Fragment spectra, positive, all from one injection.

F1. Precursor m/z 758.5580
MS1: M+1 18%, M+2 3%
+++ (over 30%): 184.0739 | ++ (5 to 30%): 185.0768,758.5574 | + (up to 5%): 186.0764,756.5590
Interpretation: Probably PC 34:3, C42H78NO8P, as [M+H]+. The selected precursor is its M+2 isotope peak. RT 4.0 min. Energy setting: 20.

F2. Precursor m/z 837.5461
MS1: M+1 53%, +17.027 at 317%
+++ (over 30%): 577.4955,577.5203 [C37H69O4+] | ++ (5 to 30%): 151.1458,184.0543,184.0742,578.4828,578.5099,578.5331,579.5297,782.5594,782.5840 | + (up to 5%): 239.2362,577.7032
Interpretation: Probably PI 34:1, C43H81O13P, as [M+H]+. Another ion of the same compound would help confirm this. RT 4.0 min. Energy setting: 20.

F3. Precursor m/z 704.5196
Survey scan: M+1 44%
+++ (over 30%): 575.5010 [C37H67O4+],576.5053 | ++ (5 to 30%): 577.5086 | + (up to 5%): 109.1019,123.1161,169.0242,239.2364,263.2349
Interpretation: Tentatively CCCCCC=CCC=CCCCCCCCC(=O)OC(COC(=O)CCCCCCCCCCCCCCC)COP(=O)(O)OC or a related isomer (C38H71O8P, [M+NH4]+). Class: Glycerophospholipids. RT 4.1 min. Energy setting: 20.
Ranked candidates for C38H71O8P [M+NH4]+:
- CCCCCC=CCC=CCCCCCCCC(=O)OC(COC(=O)CCCCCCCCCCCCCCC)COP(=O)(O)OC, p=51%
- CCCCCC=CCC=CCCCCCCCC(=O)OCC(COP(=O)(O)OC)OC(=O)CCCCCCCCCCCCCCC (in silico), p=5%
- CCCCCCC=CCC=CCCCCCCCC(=O)OC(COC(=O)CCCCCCCCCCCCCC)COP(=O)(O)OC, p=3%
- none of these, p=41%

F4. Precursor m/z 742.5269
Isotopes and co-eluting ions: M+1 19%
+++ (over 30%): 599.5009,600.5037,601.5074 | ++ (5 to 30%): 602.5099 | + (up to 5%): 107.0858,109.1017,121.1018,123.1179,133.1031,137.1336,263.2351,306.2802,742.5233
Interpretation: A weak lead: PE 36:4, C41H74NO8P, [M+H]+. The selected precursor is its M+2 isotope peak. RT 4.1 min. Energy setting: 20.

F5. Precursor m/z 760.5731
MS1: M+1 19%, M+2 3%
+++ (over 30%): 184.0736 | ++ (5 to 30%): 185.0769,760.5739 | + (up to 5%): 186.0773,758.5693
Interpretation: Probably PC 34:2, C42H80NO8P, as [M+H]+. The selected precursor is its M+2 isotope peak. RT 4.2 min. Energy setting: 20.

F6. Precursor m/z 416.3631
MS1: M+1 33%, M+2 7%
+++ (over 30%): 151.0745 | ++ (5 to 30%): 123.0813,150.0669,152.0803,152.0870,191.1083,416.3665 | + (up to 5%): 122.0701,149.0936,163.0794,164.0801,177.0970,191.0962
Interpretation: Fragments with one fitting formula: 123.0813 C8H11O+. Ranked ion formulas (unconfirmed): C26H46N3O+ (score 0.18, explains 43%). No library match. RT 4.3 min. Energy setting: 20.

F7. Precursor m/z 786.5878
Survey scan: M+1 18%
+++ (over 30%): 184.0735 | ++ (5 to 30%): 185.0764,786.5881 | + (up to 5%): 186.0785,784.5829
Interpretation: Probably PC 36:3, C44H82NO8P, as [M+H]+. The selected precursor is its M+2 isotope peak. RT 4.3 min. Energy setting: 20.

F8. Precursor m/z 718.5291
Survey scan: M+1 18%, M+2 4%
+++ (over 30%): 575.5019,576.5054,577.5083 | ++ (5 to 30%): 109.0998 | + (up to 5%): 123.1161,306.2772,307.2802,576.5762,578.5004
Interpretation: Ion formula probably C39H75NO8P+. Class: Glycerophospholipids. The selected precursor is its M+2 isotope peak. RT 4.3 min. Energy setting: 20.

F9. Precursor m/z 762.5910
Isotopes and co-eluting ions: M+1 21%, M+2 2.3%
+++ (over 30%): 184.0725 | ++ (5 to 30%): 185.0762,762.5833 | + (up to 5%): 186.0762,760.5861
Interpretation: Probably PC 34:1, C42H82NO8P, as [M+H]+. The selected precursor is its M+2 isotope peak. RT 4.5 min. Energy setting: 20.

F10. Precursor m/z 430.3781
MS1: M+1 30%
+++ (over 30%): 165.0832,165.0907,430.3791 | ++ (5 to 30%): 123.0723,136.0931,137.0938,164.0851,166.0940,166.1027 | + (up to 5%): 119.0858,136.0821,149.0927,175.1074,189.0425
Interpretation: Ranked ion formulas (unconfirmed): C25H53NO2P+ (score 0.31, explains 33%). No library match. RT 4.5 min. Energy setting: 20.

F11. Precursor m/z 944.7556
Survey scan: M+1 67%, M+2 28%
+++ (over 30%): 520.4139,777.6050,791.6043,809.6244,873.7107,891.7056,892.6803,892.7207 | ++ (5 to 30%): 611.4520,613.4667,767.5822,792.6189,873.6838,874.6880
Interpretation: Formula: undetermined. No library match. RT 4.6 min. Energy setting: 20.

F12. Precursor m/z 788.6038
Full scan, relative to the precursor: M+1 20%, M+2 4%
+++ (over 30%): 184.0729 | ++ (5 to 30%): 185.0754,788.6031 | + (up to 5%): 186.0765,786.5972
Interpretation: Ion formula C44H85NO8P+; adduct and structure open. Class: Glycerophospholipids. The selected precursor is its M+2 isotope peak. RT 4.6 min. Energy setting: 20.

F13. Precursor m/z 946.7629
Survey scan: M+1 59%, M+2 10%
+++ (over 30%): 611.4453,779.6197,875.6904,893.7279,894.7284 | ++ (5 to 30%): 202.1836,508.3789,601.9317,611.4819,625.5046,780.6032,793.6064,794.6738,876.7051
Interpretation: Ion formula C57H104NO9+; adduct and structure open. A better scan would help confirm this. RT 4.8 min. Energy setting: 20.

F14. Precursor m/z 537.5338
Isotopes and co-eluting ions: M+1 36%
+++ (over 30%): 282.2778 [C18H36NO+] | ++ (5 to 30%): 281.2948 [C18H37N2+],283.2788,299.3045 [C18H39N2O+] | + (up to 5%): 283.2541,284.2932
Interpretation: Tentatively N-[2-(hexadecanoylamino)ethyl]hexadecanamide, CCCCCCCCCCCCCCCC(=O)NCCNC(=O)CCCCCCCCCCCCCCC or a related isomer (C34H68N2O2, [M+H]+). Class: Fatty Acyls. RT 4.8 min. Energy setting: 20.
Ranked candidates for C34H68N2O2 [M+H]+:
- N-[2-(hexadecanoylamino)ethyl]hexadecanamide, CCCCCCCCCCCCCCCC(=O)NCCNC(=O)CCCCCCCCCCCCCCC, p=68%
- none of these, p=32%

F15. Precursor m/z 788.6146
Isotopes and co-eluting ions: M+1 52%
+++ (over 30%): 184.0735 [C5H15NO4P+] | ++ (5 to 30%): 185.0736,788.6108 [C44H87NO8P+ precursor]
Interpretation: C44H87NO8P+; most likely C44H86NO8P as [M+H]+. No structure assigned. Class: Glycerophospholipids. RT 4.9 min. Energy setting: 20.

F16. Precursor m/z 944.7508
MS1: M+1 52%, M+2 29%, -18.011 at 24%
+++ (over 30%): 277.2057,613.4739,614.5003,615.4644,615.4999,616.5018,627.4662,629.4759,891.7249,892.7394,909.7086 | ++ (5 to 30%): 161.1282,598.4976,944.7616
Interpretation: Ion formula probably C57H102NO9+. A better scan would help confirm this. RT 5.0 min. Energy setting: 20.

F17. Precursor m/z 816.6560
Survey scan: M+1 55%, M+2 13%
+++ (over 30%): 636.5914 [C40H78NO4+],637.5837,654.6074 | ++ (5 to 30%): 184.0704,262.2572,280.2479,280.2650 [C18H34NO+],356.3526 [C22H46NO2+],636.6273 [C41H82NO3+],637.6166,654.6279 [C45H82O2+•],655.5947,655.6220 [C41H83O5+],656.5987 [C43H78NO3+]
Interpretation: Ion formula probably C46H90NO10+. Class: Sphingolipids. RT 5.0 min. Energy setting: 20.

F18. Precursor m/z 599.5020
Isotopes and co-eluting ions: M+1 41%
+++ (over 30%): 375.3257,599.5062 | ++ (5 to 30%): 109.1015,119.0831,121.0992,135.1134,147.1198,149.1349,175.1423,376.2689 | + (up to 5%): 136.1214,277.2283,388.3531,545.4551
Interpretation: Ion formula probably C39H67O4+. RT 5.1 min. Energy setting: 20.

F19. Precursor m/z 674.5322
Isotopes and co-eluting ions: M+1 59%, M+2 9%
+++ (over 30%): 377.2667 [C23H37O4+],379.2846 [C23H39O4+],597.4943 | ++ (5 to 30%): 109.0946,121.0954,121.1030,123.1149,135.1219,147.1176 [C11H15+],149.1262,155.1270,261.2202 [C18H29O+],380.2786 [C22H38NO4+],380.2944 [C23H40O4+•]
Interpretation: Ion formula C41H72NO6+; adduct and structure open. Class: Glycerolipids. A better scan would help confirm this. RT 5.1 min. Energy setting: 20.

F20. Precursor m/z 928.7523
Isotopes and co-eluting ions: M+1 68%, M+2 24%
+++ (over 30%): 595.4723 [C39H63O4+],875.7128 [C57H95O6+ loss of 2 H2O + NH3],876.7108 [C56H94NO6+ loss of CH8O2],877.7415 [C53H99NO8+•] | ++ (5 to 30%): 160.1192,389.2572 [C23H35NO4+•],595.4437,596.4699 [C38H62NO4+],597.4780 [C38H63NO4+•],599.5178,613.4808 [C39H65O5+],793.5980,877.6942,894.7088
Interpretation: Ion formula probably C57H102NO8+. Class: Glycerolipids. RT 5.2 min. Energy setting: 20.

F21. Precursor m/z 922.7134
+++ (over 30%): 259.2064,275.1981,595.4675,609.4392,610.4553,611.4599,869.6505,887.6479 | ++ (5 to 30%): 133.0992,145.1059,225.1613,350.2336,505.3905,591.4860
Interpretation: Ion formula C57H96NO8+; adduct and structure open. A better scan would help confirm this. RT 5.2 min. Energy setting: 20.

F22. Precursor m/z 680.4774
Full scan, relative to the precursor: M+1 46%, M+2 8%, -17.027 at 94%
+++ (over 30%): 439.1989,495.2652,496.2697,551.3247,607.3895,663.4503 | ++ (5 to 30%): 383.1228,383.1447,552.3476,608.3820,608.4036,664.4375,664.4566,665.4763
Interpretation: Ion formula C42H67NO4P+; adduct and structure open. Another ion of the same compound would help confirm this. RT 5.2 min. Energy setting: 20.

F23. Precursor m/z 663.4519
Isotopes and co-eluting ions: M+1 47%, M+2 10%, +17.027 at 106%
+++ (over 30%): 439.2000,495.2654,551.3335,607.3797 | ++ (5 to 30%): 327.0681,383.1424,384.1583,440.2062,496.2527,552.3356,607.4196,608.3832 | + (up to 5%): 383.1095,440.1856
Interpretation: Ion formula C42H64O4P+; adduct and structure open. A better scan would help confirm this. RT 5.2 min. Energy setting: 20.

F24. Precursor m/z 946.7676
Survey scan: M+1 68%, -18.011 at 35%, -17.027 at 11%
+++ (over 30%): 491.3623 [C29H49NO5+•],531.3947 [C32H53NO5+•],599.4961,600.4993,613.4816 [C39H65O5+],615.4992 [C39H67O5+],631.4946 [C39H67O6+] | ++ (5 to 30%): 314.2537,337.2699,491.3841,532.3896,811.6419,893.7349 [C53H99NO9+•],894.7087
Interpretation: Ion formula probably C57H104NO9+. Class: Glycerolipids. A better scan would help confirm this. RT 5.3 min. Energy setting: 20.

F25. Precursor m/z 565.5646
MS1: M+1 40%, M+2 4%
+++ (over 30%): 282.2795 [C18H36NO+],310.3109 [C20H40NO+] | ++ (5 to 30%): 281.2956 [C18H37N2+],283.2831,299.3059 [C18H39N2O+],300.3068,309.3243,310.2830,311.3176,327.3369 [C20H43N2O+],565.5657 [C36H73N2O2+ precursor] | + (up to 5%): 284.2888,309.2010,328.3440
Interpretation: Likely N-[2-(hexadecanoylamino)ethyl]octadecanamide, CCCCCCCCCCCCCCCCCC(=O)NCCNC(=O)CCCCCCCCCCCCCCC or a close isomer (C36H72N2O2, [M+H]+). Class: Fatty Acyls. RT 5.3 min. Energy setting: 20.
Ranked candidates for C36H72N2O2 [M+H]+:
- N-[2-(hexadecanoylamino)ethyl]octadecanamide, CCCCCCCCCCCCCCCCCC(=O)NCCNC(=O)CCCCCCCCCCCCCCC, p=73%
- none of these, p=27%

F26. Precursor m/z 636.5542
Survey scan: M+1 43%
+++ (over 30%): 337.2724 [C21H37O3+],339.2867,601.5175 [C39H69O4+ loss of H2O + NH3] | ++ (5 to 30%): 109.1001,123.1166 [C9H15+],135.1181,338.2745,340.2956,602.5162 [C38H68NO4+ loss of CH6O],619.5225 | + (up to 5%): 111.1152,121.0978,265.2614,603.5204
Interpretation: Ion formula C39H74NO5+; adduct and structure open. Class: Glycerolipids. RT 5.3 min. Energy setting: 20.

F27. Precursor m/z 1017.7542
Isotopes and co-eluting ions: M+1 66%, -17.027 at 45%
+++ (over 30%): 304.2607,306.2770,597.4890,599.5001 | ++ (5 to 30%): 109.0925,305.2697 [C17H37O4+],307.2835,598.4792 [C31H69NO7P+],598.5090,600.5067,601.5011,981.6064 | + (up to 5%): 305.2538,1001.7274 [C58H102N2O9P+ loss of CH4]
Interpretation: C59H106N2O9P+; most likely C59H102NO9P as [M+NH4]+. No structure assigned. RT 5.4 min. Energy setting: 20.
Ranked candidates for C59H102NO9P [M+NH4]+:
- CCC=CCC=CCC=CCCCCCCCC(=O)OCC(COP(=O)(O)OCCNC(=O)CCCCCCCC=CCC=CCCCCC)OC(=O)CCCCCCCC=CCC=CCCCCC, p=23%
- none of these, p=77%

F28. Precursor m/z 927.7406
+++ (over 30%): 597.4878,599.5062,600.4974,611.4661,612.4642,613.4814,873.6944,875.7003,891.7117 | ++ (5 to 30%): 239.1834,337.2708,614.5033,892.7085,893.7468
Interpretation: Ion formula C57H100NO8+; adduct and structure open. Class: Glycerolipids. The selected precursor is its M+1 isotope peak. RT 5.6 min. Energy setting: 20.

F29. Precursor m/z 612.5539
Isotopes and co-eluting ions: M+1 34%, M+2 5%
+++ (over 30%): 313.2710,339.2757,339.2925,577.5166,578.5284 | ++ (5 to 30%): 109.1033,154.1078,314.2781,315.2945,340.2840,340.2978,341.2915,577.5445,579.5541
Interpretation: Ion formula C37H74NO5+; adduct and structure open. A better scan would help confirm this. RT 5.6 min. Energy setting: 20.

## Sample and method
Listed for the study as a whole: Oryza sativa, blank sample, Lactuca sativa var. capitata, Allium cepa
MS platform: Waters Xevo G2 Q-Tof
This injection: cultivar: Kurofune edamame; organism: Glycine max; tissue: seed
Study: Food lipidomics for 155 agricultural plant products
